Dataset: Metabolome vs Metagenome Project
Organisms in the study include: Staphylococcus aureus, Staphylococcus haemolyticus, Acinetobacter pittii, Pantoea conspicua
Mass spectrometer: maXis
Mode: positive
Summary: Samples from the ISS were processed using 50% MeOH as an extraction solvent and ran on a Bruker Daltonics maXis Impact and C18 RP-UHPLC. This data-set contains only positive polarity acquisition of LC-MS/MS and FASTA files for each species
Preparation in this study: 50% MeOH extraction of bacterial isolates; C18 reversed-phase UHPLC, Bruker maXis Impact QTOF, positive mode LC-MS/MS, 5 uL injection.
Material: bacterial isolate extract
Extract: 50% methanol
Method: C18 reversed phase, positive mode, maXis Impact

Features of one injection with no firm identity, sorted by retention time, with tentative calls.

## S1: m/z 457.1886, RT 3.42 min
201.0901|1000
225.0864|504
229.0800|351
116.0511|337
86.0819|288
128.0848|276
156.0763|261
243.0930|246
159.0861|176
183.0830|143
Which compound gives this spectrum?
Low-mass fragments fit 156.0763 C6H10N3O2+.

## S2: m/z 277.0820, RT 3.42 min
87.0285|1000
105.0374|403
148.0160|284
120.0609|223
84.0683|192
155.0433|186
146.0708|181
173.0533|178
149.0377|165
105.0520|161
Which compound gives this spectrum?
Low-mass fragments fit 146.0708 C8H8N3+.

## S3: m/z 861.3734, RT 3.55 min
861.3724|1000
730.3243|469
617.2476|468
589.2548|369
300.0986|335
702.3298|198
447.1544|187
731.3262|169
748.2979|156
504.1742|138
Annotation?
Tentative composition C44H54N8NaO7S+. (p = 0.58).
Fragment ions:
861.3724 C44H54N8NaO7S+ (precursor)
748.2979 C41H47N3NaO7S+

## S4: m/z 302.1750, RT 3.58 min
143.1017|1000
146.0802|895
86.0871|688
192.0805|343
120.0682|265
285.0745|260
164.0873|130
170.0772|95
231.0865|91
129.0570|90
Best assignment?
Tentative composition C18H24NO3+. Much of the strong signal is not assigned to this ion.

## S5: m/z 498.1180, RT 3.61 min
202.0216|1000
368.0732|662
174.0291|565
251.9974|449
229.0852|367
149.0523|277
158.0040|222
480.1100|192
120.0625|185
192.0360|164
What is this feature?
Ranked ion formulas (unconfirmed): C25H20F3N3O3P+ 0.24.

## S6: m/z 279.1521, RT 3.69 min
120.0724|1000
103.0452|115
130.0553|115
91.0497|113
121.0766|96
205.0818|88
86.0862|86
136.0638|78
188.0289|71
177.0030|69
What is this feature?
Ranked ion formulas (unconfirmed): C15H23N2OS+ 0.09.

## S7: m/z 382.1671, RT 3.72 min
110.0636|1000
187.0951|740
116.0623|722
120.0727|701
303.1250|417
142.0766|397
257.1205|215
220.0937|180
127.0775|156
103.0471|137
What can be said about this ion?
Unassigned.

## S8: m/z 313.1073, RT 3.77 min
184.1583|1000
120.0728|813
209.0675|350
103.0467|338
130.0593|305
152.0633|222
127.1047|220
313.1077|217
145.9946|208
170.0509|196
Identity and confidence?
No annotation.
